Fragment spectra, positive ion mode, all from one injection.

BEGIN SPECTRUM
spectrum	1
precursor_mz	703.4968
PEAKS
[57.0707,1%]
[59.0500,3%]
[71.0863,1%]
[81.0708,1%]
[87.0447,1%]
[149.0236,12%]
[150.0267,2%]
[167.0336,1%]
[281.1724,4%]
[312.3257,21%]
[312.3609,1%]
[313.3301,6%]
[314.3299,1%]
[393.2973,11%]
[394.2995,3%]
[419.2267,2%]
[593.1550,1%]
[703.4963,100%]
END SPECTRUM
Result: Ion formula C36H72NaO11+; adduct and structure open. This ion alone may not settle the call. Retention time: 1192 s.

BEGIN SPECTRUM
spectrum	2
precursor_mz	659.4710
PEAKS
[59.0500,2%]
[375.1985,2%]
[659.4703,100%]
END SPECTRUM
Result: [M+Na]+ of C34H68O10; a weak lead is CCCCCCCCCCCCCCCCCC(=O)OCCOCCOCCOCCOCCOCCOCCOCCO or something close to it. Class: Fatty Acyls. This ion alone may not settle the call. Retention time: 1193 s.

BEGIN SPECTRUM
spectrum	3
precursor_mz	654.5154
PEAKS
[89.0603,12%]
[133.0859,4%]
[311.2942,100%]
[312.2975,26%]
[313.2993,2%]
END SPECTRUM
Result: Ion formula C34H72NO10+; adduct and structure open. Retention time: 1193 s.

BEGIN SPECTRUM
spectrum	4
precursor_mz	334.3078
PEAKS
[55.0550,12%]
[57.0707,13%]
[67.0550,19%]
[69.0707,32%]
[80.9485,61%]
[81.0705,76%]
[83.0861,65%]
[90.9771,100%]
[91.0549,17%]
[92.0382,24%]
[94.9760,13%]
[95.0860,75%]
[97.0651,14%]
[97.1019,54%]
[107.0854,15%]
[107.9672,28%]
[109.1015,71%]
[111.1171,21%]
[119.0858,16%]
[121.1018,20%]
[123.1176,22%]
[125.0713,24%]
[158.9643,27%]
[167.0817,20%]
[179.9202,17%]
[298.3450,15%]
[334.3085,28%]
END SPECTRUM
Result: Small ions: 109.1015 C8H13+, 95.0860 C7H11+, 81.0705 C6H9+. Formula: undetermined. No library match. Retention time: 1197 s.

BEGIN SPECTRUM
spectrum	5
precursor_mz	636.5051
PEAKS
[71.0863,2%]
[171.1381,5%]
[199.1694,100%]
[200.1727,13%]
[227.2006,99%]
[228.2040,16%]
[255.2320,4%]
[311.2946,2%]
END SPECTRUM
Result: Fragments: 227.2006 C14H27O2+, 199.1694 C12H23O2+, 171.1381 C10H19O2+. Likely CCCCCCCCCCCC(=O)OCCOCCOCCOCCOCCOCCOC(=O)CCCCCCCCC or a close isomer (C34H66O9, [M+NH4]+). Retention time: 1199 s.
Candidates for C34H66O9 [M+NH4]+, with the chance of each: CCCCCCCCCCCC(=O)OCCOCCOCCOCCOCCOCCOC(=O)CCCCCCCCC, p=0.73; something else, p=0.27

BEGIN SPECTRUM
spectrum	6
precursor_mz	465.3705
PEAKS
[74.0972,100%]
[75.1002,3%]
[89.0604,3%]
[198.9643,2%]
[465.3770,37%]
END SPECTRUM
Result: Small ions: 74.0972 C4H12N+. Formula candidates: C27H49N2O4+ 0.38. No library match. Retention time: 1199 s.

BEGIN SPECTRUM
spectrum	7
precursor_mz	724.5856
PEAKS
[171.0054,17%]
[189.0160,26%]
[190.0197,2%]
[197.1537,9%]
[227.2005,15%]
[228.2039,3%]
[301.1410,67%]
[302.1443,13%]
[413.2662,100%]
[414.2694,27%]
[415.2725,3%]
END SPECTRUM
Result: Formula candidates: C39H83NO8P+ 0.48. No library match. Retention time: 1203 s.

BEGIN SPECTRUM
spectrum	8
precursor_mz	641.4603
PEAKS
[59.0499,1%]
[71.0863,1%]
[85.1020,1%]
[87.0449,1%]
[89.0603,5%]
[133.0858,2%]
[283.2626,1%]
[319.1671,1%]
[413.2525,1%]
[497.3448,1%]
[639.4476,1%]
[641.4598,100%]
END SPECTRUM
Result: Small ions: 89.0603 C4H9O2+, 85.1020 C6H13+, 71.0863 C5H11+. Formula candidates: C34H66NaO9+ 0.33. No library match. Retention time: 1209 s.

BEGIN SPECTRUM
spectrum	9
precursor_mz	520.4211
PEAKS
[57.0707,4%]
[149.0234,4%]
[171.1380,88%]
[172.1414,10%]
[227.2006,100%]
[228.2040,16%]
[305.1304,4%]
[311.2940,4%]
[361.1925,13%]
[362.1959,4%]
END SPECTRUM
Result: Fragments: 227.2006 C14H27O2+, 171.1380 C10H19O2+. [M+NH4]+ of C28H54O7; a weak lead is CCCCCCCCCCCC(=O)OCCOCCOCCOCCOC(=O)CCCCCCC or something close to it. Retention time: 1212 s.
Candidates for C28H54O7 [M+NH4]+, with the chance of each: CCCCCCCCCCCC(=O)OCCOCCOCCOCCOC(=O)CCCCCCC, p=0.35; CCCCCCCCCCCC(=O)OCCOCCOCCOCCOC(=O)C(CC)CCCC, p=0.24; something else, p=0.41

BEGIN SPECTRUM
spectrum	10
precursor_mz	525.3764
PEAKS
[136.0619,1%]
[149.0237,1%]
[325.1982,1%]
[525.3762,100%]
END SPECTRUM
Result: Ion formula C28H54NaO7+; adduct and structure open. This ion alone may not settle the call. Retention time: 1214 s.

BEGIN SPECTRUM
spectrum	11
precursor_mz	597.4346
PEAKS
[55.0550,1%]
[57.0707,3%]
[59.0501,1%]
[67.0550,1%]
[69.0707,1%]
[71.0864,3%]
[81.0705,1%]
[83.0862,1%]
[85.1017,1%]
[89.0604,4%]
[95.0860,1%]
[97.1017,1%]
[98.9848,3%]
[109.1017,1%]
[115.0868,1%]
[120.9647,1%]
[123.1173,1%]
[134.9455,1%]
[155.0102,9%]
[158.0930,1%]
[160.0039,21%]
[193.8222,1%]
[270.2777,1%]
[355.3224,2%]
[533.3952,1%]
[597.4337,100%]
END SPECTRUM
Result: Small ions: 89.0604 C4H9O2+, 71.0864 C5H11+, 57.0707 C4H9+. Formula: undetermined. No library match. Retention time: 1227 s.

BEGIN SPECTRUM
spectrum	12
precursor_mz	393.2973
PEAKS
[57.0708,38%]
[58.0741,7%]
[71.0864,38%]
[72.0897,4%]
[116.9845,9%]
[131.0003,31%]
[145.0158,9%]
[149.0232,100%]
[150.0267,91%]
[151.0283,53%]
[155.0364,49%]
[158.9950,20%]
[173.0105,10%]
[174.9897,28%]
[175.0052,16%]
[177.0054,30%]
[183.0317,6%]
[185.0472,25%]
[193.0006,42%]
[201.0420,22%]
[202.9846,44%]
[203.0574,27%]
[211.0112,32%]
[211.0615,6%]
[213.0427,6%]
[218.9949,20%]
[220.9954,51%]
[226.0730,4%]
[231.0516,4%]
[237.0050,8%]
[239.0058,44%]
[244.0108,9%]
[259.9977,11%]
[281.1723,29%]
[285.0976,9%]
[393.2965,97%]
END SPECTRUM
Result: Small ions: 71.0864 C5H11+, 57.0708 C4H9+. Formula: undetermined. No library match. Retention time: 1229 s.

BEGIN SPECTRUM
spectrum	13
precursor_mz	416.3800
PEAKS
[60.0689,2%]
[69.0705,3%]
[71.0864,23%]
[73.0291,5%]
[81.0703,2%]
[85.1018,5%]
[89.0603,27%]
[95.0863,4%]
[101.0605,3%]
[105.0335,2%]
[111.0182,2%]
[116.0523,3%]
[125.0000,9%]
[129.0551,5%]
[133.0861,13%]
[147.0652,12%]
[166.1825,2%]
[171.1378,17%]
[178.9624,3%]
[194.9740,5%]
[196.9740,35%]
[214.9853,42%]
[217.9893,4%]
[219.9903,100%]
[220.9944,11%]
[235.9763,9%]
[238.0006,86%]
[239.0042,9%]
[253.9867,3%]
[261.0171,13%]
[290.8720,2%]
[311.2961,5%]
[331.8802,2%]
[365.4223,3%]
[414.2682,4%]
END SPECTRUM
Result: Small ions: 133.0861 C6H13O3+, 89.0603 C4H9O2+, 71.0864 C5H11+. Formula: undetermined. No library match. Retention time: 1232 s.

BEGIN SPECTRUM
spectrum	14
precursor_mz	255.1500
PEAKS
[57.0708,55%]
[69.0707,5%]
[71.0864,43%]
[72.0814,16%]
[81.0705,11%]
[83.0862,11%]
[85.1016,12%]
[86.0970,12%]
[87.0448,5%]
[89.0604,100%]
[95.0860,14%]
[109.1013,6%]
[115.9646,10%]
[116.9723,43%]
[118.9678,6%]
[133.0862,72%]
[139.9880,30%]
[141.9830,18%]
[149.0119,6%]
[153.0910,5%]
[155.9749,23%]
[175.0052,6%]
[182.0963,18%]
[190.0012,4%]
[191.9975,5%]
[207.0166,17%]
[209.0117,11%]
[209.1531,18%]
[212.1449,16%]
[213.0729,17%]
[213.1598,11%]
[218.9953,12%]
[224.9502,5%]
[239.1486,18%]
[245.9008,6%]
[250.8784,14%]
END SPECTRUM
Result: Mass differences fit HNCO to 212.1449. Best ion formula, uncertain: C16H19N2O+. The call may need more than this one scan. Some main peaks are unassigned, so the spectrum may be mixed. Retention time: 1233 s.

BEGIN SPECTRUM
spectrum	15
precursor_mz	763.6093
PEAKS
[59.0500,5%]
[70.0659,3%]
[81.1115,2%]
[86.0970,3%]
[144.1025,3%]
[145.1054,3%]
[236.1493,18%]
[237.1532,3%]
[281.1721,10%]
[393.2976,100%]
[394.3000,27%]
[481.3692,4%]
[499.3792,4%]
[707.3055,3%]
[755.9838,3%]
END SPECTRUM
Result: [2M+Na]+ of C22H42O4; best candidate, uncertain: Di(2-ethylhexyl) adipate, CCCCC(CC)COC(=O)CCCCC(=O)OCC(CC)CCCC. This ion alone may not settle the call. Retention time: 1233 s.

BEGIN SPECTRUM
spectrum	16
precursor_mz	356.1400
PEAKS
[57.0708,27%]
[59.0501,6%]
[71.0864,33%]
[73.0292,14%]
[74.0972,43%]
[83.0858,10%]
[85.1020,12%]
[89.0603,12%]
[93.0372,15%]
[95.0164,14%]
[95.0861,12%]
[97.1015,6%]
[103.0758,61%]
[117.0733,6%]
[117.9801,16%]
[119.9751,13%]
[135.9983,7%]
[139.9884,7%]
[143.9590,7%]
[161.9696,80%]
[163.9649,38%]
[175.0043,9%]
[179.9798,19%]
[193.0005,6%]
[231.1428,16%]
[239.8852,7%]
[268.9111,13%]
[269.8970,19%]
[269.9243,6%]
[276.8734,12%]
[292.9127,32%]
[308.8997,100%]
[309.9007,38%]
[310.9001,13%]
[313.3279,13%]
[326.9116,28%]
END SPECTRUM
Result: Small ions: 103.0758 C5H11O2+, 74.0972 C4H12N+, 71.0864 C5H11+. Formula: undetermined. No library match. Retention time: 1233 s.

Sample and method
Sample origin: Theonella swinhoei
MS platform: Q Exactive
Study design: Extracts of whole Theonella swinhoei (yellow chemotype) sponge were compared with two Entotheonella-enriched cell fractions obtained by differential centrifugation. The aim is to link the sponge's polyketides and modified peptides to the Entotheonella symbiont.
Strain: yellow chemotype
Material: whole sponge
Dataset: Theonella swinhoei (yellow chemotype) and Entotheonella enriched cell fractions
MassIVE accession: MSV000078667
